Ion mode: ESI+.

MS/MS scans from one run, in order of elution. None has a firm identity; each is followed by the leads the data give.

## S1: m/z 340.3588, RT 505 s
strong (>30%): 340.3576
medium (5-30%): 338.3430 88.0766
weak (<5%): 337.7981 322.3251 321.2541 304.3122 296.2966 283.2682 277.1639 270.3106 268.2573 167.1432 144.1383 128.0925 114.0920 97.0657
Best ion formula, uncertain: C22H46NO+. A better scan would help confirm this.

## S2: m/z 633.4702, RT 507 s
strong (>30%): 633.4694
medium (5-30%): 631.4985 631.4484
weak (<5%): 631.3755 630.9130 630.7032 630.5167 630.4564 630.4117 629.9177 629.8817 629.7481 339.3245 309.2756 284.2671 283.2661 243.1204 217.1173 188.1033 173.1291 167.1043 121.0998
Best ion formula, uncertain: C38H65O7+. A better scan would help confirm this.

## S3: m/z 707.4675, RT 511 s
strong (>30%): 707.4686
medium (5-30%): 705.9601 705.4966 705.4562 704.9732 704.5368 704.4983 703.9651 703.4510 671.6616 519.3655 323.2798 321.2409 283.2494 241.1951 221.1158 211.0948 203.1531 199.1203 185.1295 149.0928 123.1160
Best ion formula, uncertain: C38H68NaO10+. This ion alone may not settle the call.

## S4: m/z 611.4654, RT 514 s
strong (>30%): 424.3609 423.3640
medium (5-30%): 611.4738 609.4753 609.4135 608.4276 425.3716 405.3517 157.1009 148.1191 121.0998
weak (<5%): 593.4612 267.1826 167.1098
Best ion formula, uncertain: C39H63O5+. A better scan would help confirm this.

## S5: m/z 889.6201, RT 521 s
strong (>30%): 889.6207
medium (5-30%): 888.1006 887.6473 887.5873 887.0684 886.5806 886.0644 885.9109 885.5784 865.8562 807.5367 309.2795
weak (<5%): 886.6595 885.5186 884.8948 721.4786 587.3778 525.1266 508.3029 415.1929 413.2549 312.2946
Best ion formula, uncertain: C46H90NaO14+. A better scan would help confirm this.

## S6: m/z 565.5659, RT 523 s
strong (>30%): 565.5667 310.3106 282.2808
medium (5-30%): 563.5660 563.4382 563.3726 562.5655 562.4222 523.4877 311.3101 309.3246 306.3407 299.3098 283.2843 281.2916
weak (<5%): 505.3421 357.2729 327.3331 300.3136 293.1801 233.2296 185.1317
Best ion formula, uncertain: C36H73N2O2+. A better scan would help confirm this.

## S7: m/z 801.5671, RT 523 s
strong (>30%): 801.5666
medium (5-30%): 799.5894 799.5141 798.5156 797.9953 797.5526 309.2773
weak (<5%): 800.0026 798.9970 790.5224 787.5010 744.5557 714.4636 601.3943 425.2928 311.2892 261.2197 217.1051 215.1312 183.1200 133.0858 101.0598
Best ion formula, uncertain: C42H82NaO12+. A better scan would help confirm this.

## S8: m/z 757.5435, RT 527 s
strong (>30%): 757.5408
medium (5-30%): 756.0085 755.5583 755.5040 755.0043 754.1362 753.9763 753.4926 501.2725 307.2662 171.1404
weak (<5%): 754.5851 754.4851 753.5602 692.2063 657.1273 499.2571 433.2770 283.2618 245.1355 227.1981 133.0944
Best ion formula, uncertain: C40H78NaO11+. This ion alone may not settle the call.

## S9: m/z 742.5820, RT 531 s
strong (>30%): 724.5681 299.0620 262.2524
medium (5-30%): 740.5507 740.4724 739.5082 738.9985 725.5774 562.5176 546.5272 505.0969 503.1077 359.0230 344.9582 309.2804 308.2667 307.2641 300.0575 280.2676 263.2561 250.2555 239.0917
Ion C42H80NO9+, likely [M+H]+ of C42H79NO9; structure open.

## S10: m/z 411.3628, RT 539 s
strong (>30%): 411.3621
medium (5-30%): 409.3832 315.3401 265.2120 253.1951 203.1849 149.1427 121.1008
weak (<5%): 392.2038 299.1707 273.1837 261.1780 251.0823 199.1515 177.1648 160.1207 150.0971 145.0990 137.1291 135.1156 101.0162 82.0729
Best ion formula, uncertain: C29H47O+. A better scan would help confirm this.

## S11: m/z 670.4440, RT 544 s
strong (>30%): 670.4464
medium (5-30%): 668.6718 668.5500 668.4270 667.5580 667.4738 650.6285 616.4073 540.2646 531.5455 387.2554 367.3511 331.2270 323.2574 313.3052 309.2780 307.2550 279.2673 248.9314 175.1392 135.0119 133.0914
Best ion formula, uncertain: C36H65NO8P+.

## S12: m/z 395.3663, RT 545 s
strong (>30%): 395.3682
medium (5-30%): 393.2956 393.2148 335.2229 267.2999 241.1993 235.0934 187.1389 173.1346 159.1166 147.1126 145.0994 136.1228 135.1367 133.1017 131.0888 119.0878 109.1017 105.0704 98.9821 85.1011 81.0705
Composition C29H47+; not identified further. A better scan would help confirm this.

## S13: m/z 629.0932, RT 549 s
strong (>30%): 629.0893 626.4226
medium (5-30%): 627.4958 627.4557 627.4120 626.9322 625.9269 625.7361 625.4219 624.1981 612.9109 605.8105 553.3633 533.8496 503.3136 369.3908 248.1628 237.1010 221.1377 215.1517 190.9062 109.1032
No confident match or formula.

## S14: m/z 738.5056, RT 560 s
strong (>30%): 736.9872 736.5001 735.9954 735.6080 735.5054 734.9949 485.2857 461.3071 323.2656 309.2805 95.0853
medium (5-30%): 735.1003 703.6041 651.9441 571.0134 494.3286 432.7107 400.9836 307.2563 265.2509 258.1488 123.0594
Fragments with one fitting formula: 95.0853 C7H11+.

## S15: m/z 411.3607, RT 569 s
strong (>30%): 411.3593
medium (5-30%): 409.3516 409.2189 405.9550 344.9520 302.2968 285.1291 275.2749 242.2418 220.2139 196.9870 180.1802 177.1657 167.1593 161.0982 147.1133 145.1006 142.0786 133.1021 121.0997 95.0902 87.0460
Best ion formula, uncertain: C29H47O+. A better scan would help confirm this.

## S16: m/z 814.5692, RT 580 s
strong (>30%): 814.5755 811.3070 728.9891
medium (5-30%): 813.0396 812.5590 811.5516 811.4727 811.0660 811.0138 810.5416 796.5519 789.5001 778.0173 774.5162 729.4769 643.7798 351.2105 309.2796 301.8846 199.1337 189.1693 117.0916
Fragments with one fitting formula: 117.0916 C6H13O2+.

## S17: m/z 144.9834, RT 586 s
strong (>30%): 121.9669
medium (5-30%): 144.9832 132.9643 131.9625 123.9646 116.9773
Likely inorganic or metal-containing ion.

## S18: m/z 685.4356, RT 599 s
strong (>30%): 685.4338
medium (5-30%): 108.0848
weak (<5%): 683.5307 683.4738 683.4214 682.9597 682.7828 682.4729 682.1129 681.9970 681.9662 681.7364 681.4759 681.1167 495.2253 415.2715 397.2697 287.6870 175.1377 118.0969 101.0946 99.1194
Composition C42H63NaO4P+; not identified further. This ion alone may not settle the call.

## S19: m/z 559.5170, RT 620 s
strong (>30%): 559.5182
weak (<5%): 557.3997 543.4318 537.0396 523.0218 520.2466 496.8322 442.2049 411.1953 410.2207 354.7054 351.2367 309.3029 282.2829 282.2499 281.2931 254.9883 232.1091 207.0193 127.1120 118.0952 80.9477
Best ion formula, uncertain: C34H68N2NaO2+. This ion alone may not settle the call.

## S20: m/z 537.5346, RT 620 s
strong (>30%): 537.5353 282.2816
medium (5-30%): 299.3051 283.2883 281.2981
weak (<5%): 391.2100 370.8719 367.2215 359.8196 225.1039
Composition C34H69N2O2+; not identified further. A better scan would help confirm this.

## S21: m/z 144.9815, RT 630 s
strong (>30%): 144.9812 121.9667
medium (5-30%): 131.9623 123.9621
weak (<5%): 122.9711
Likely inorganic or metal-containing ion.
